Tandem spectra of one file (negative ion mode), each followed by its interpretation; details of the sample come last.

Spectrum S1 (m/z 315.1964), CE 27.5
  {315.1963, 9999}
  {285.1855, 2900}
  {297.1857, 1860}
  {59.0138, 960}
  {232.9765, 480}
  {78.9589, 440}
Composition C20H27O3-; not identified further.

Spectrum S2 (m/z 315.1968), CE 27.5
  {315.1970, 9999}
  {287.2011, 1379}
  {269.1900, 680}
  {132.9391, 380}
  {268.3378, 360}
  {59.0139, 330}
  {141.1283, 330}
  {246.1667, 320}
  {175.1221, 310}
Fragments: 141.1283 C9H17O-, 59.0139 C2H3O2-. Composition C20H27O3-; not identified further.

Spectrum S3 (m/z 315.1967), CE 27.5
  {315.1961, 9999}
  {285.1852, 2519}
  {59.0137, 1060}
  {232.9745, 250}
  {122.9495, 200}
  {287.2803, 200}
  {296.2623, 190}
Composition C20H27O3-; not identified further.

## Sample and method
Organism listed for the study: Selaginella moellendorffii
Mass spectrometer: Q Exactive
Project: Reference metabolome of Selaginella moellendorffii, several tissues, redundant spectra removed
